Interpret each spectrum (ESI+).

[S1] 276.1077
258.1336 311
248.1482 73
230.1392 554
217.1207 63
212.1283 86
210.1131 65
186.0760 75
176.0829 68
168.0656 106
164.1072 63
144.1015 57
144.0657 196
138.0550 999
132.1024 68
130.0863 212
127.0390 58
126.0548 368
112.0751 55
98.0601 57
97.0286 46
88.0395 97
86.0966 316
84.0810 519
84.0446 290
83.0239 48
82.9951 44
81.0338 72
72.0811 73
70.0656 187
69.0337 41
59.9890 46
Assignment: Tentatively N-Acetylmuramic Acid, CC(=O)NC1C(O)OC(CO)C(O)C1OC(C)C(=O)O (C11H19NO8, [M+H-H2O]+). (p = 0.68). Elutes at 28 s.
Possible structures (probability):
N-Acetylmuramic Acid, CC(=O)NC1C(O)OC(CO)C(O)C1OC(C)C(=O)O as [M+H-H2O]+: 68%
CC(O)=NC1C2OCC(O2)C(O)C1OC(C)C(=O)O as [M+H]+: 17%
something else: 15%
Assigned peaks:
m/z 186.0760 C8H12NO4+ (loss of C3H6O3)
m/z 168.0656 C8H10NO3+
m/z 164.1072 C10H14NO+
m/z 144.1015 C7H14NO2+
m/z 144.0657 C6H10NO3+
m/z 138.0550 C7H8NO2+
m/z 132.1024 C6H14NO2+
m/z 130.0863 C6H12NO2+
m/z 127.0390 C6H7O3+
m/z 126.0548 C6H8NO2+
m/z 112.0751 C6H10NO+
m/z 98.0601 C5H8NO+
m/z 97.0286 C5H5O2+
m/z 88.0395 C3H6NO2+
m/z 86.0966 C5H12N+
m/z 84.0810 C5H10N+
m/z 84.0446 C4H6NO+
m/z 81.0338 C5H5O+
m/z 72.0811 C4H10N+
m/z 70.0656 C4H8N+
m/z 69.0337 C4H5O+

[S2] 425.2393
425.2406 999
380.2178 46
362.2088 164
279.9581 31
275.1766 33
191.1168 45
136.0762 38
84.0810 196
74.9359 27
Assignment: The ion is C20H33N4O6+. A better scan would help confirm this. (p = 0.90). Elutes at 29 s.
Assigned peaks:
m/z 425.2406 precursor
m/z 380.2178 C19H30N3O5+ (loss of CH3NO)
m/z 362.2088 C19H28N3O4+ (loss of CH5NO2)
m/z 275.1766 C16H23N2O2+
m/z 136.0762 C8H10NO+
m/z 84.0810 C5H10N+

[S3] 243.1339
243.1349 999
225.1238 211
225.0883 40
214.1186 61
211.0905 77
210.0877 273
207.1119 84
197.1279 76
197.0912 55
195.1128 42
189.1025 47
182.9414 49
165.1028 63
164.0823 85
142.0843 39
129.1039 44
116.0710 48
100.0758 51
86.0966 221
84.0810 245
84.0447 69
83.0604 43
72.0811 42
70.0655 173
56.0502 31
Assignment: Best ion formula, uncertain: C11H19N2O4+. (p = 0.76). Elutes at 29 s.
Assigned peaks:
m/z 243.1349 precursor
m/z 225.1238 C11H17N2O3+ (loss of H2O)
m/z 197.1279 C10H17N2O2+ (loss of CH2O2)
m/z 195.1128 C10H15N2O2+ (loss of CH4O2)
m/z 189.1025 C11H13N2O+ (loss of 3 H2O)
m/z 165.1028 C9H13N2O+ (loss of C2H6O3)
m/z 116.0710 C5H10NO2+
m/z 100.0758 C5H10NO+
m/z 86.0966 C5H12N+
m/z 84.0810 C5H10N+
m/z 84.0447 C4H6NO+
m/z 83.0604 C4H7N2+
m/z 72.0811 C4H10N+
m/z 70.0655 C4H8N+
m/z 56.0502 C3H6N+

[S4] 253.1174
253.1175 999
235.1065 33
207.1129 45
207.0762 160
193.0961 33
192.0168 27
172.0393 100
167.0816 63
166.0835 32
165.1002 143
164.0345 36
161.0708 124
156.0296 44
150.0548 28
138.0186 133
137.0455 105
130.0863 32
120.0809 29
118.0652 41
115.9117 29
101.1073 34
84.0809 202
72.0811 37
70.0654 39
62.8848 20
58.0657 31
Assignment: Best ion formula, uncertain: C12H17N2O4+. (p = 0.72). Elutes at 30 s.
Assigned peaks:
m/z 253.1175 precursor
m/z 207.1129 C11H15N2O2+ (loss of CH2O2)
m/z 207.0762 C10H11N2O3+ (loss of C2H6O)
m/z 172.0393 C10H6NO2+ (loss of C2H11NO2)
m/z 167.0816 C8H11N2O2+ (loss of C4H6O2)
m/z 164.0345 C8H6NO3+ (loss of C4H11NO)
m/z 161.0708 C9H9N2O+ (loss of C3H8O3)
m/z 156.0296 C6H6NO4+ (loss of C6H11N)
m/z 150.0548 C8H8NO2+
m/z 138.0186 C6H4NO3+
m/z 130.0863 C6H12NO2+
m/z 120.0809 C8H10N+
m/z 118.0652 C8H8N+
m/z 101.1073 C5H13N2+
m/z 84.0809 C5H10N+
m/z 72.0811 C4H10N+
m/z 70.0654 C4H8N+
m/z 58.0657 C3H8N+

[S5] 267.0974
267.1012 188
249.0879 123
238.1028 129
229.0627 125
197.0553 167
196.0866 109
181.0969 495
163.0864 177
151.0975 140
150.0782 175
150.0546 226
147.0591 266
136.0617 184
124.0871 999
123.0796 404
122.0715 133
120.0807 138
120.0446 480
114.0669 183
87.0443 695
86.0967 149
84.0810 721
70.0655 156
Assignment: The ion is C12H15N2O5+. (p = 0.96). Elutes at 30 s.
Assigned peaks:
m/z 249.0879 C12H13N2O4+ (loss of H2O)
m/z 197.0553 C8H9N2O4+ (loss of C4H6O)
m/z 181.0969 C9H13N2O2+ (loss of C3H2O3)
m/z 163.0864 C9H11N2O+
m/z 150.0782 C8H10N2O+•
m/z 150.0546 C8H8NO2+
m/z 123.0796 C8H11O+
m/z 120.0807 C8H10N+
m/z 120.0446 C7H6NO+
m/z 87.0443 C4H7O2+
m/z 84.0810 C5H10N+
m/z 70.0655 C4H8N+

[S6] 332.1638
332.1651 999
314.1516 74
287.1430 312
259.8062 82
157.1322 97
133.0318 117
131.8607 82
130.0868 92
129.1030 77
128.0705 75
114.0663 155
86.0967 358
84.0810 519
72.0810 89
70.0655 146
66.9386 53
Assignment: Best ion formula, uncertain: C14H26N3O4S+. (p = 0.55). Elutes at 30 s.
Assigned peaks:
m/z 332.1651 precursor
m/z 287.1430 C13H23N2O3S+ (loss of CH3NO)
m/z 133.0318 C5H9O2S+
m/z 130.0868 C6H12NO2+
m/z 129.1030 C6H13N2O+
m/z 128.0705 C6H10NO2+
m/z 114.0663 C4H8N3O+
m/z 86.0967 C5H12N+
m/z 84.0810 C5H10N+
m/z 72.0810 C4H10N+
m/z 70.0655 C4H8N+

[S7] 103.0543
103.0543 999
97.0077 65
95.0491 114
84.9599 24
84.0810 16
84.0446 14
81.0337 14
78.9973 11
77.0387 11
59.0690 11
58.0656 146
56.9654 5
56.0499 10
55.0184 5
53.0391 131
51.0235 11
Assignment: Small ions: 77.0387 C6H5+, 53.0391 C4H5+, 51.0235 C4H3+. Elutes at 30 s.

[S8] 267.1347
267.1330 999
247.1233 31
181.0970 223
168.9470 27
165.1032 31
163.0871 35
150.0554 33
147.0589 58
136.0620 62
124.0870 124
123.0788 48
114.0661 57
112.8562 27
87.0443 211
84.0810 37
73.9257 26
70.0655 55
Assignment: Best ion formula, uncertain: C13H19N2O4+. A better scan would help confirm this. (p = 0.82). Elutes at 31 s.
Assigned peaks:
m/z 267.1330 precursor
m/z 181.0970 C9H13N2O2+ (loss of C4H6O2)
m/z 165.1032 C9H13N2O+
m/z 163.0871 C9H11N2O+
m/z 150.0554 C8H8NO2+
m/z 87.0443 C4H7O2+
m/z 84.0810 C5H10N+
m/z 70.0655 C4H8N+

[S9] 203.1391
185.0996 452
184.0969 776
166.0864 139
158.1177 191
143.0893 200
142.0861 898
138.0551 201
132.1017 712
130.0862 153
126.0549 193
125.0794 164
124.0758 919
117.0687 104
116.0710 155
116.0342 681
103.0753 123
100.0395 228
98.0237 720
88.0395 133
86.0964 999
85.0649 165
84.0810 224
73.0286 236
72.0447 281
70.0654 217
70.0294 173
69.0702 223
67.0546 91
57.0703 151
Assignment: C9H19N2O3+; most likely C9H18N2O3 as [M+H]+. No structure assigned. A better scan would help confirm this. (p = 0.77). Elutes at 32 s.
Possible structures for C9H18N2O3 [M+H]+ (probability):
H-Beta-Ala-Leu-OH, CC(C)CC(NC(=O)CCN)C(=O)O: 5%
Ala-Leu, CC(C)CC(NC(=O)C(C)N)C(=O)O: 5%
2-(3-aminopropanoylamino)-3-methylpentanoic acid, CCC(C)C(NC(=O)CCN)C(=O)O: 5%
Ala-Ile, CCC(C)C(NC(=O)C(C)N)C(=O)O: 3%
something else: 82%
Assigned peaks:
m/z 158.1177 C8H16NO2+ (loss of CH3NO)
m/z 142.0861 C7H12NO2+ (loss of C2H7NO)
m/z 132.1017 C6H14NO2+ (loss of C3H5NO)
m/z 130.0862 C6H12NO2+ (loss of C3H7NO)
m/z 126.0549 C6H8NO2+ (loss of C3H11NO)
m/z 124.0758 C7H10NO+ (loss of C2H9NO2)
m/z 116.0710 C5H10NO2+ (loss of C4H9NO)
m/z 116.0342 C4H6NO3+ (loss of C5H13N)
m/z 103.0753 C5H11O2+
m/z 100.0395 C4H6NO2+
m/z 98.0237 C4H4NO2+
m/z 88.0395 C3H6NO2+
m/z 86.0964 C5H12N+
m/z 85.0649 C5H9O+
m/z 84.0810 C5H10N+
m/z 73.0286 C3H5O2+
m/z 72.0447 C3H6NO+
m/z 70.0654 C4H8N+
m/z 70.0294 C3H4NO+
m/z 69.0702 C5H9+
m/z 67.0546 C5H7+
m/z 57.0703 C4H9+

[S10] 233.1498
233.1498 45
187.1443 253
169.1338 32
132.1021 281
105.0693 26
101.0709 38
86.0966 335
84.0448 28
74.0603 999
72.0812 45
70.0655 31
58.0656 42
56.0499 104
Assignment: C10H21N2O4+; most likely C10H20N2O4 as [M+H]+. No structure assigned. (p = 0.99). Elutes at 32 s.
Possible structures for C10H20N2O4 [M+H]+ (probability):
Threonylleucine, CC(C)CC(NC(=O)C(N)C(C)O)C(=O)O: 30%
Thr-Ile, CCC(C)C(NC(=O)C(N)C(C)O)C(=O)O: 10%
something else: 60%
Assigned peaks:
m/z 233.1498 precursor
m/z 187.1443 C9H19N2O2+ (loss of CH2O2)
m/z 132.1021 C6H14NO2+
m/z 86.0966 C5H12N+
m/z 74.0603 C3H8NO+
m/z 72.0812 C4H10N+
m/z 58.0656 C3H8N+
m/z 56.0499 C3H6N+

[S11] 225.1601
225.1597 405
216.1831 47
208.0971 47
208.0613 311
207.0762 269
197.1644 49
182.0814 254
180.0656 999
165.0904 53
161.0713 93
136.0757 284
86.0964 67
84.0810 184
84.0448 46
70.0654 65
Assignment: Best ion formula, uncertain: C12H21N2O2+. Another ion of the same compound would help confirm this. Much of the strong signal is not assigned to this ion. Elutes at 35 s.

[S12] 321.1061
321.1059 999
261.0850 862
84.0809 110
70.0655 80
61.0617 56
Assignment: Best ion formula, uncertain: C13H18N2NaO6+. A better scan would help confirm this. (p = 0.81). Elutes at 35 s.
Assigned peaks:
m/z 321.1059 precursor
m/z 261.0850 C11H14N2NaO4+ (loss of C2H4O2)
m/z 84.0809 C5H10N+
m/z 70.0655 C4H8N+

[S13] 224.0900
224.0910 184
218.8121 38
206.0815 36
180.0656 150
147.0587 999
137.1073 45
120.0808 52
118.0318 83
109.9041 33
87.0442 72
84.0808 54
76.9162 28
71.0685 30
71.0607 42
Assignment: Best ion formula, uncertain: C9H15NNaO4+. Another ion of the same compound would help confirm this. Much of the strong signal is not assigned to this ion. Elutes at 36 s.

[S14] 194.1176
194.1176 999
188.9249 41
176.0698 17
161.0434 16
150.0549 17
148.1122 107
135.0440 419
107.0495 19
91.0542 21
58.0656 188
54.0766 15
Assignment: Tentatively (4-carboxyphenyl)methyl-trimethylazanium, C[N+](C)(C)Cc1ccc(C(=O)O)cc1 (C11H16NO2, [M]+). (p = 0.55). Elutes at 38 s.
Possible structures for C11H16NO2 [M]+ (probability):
(4-carboxyphenyl)methyl-trimethylazanium, C[N+](C)(C)Cc1ccc(C(=O)O)cc1: 55%
(3-carboxyphenyl)methyl-trimethylazanium, C[N+](C)(C)Cc1cccc(C(=O)O)c1: 6%
something else: 39%
Assigned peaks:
m/z 194.1176 precursor
m/z 148.1122 C10H14N+ (loss of CH2O2)
m/z 135.0440 C8H7O2+ (loss of C3H9N)
m/z 107.0495 C7H7O+ (loss of C4H9NO)
m/z 91.0542 C7H7+
m/z 58.0656 C3H8N+

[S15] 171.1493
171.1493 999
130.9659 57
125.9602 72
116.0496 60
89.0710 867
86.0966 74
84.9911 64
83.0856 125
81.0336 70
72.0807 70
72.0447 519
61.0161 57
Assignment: C9H19N2O+; most likely C9H18N2O as [M+H]+. No structure assigned. (p = 0.87). Elutes at 38 s.
Possible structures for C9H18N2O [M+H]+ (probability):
3-Cyclohexyl-1,1-dimethylurea, CN(C)C(=O)NC1CCCCC1: 27%
something else: 73%
Assigned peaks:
m/z 171.1493 precursor
m/z 89.0710 C3H9N2O+ (loss of C6H10)
m/z 86.0966 C5H12N+ (loss of C4H7NO)
m/z 83.0856 C6H11+ (loss of C3H8N2O)
m/z 81.0336 C5H5O+ (loss of C4H14N2)
m/z 72.0807 C4H10N+ (loss of C5H9NO)
m/z 72.0447 C3H6NO+ (loss of C6H13N)

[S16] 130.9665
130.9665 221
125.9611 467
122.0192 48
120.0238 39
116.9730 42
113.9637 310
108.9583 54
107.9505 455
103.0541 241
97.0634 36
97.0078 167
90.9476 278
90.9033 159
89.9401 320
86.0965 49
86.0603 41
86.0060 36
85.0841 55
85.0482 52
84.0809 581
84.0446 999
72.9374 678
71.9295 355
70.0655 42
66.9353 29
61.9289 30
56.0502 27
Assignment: Likely inorganic or metal-containing ion. (p = 0.80). Elutes at 39 s.

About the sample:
Source: Mus musculus
Acquired on: Q Exactive
Time: day 62
Latitude and longitude as deposited: 40.10 N, 107.25 W
Setting: normal light:dark cycle
Method: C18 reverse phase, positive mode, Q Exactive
Strain: C57BL/6N
Material: feces
Treatment: heat-killed Mycobacterium vaccae immunization (vs vehicle)
Social defeat: SD
Title: ONR Primary - Stool
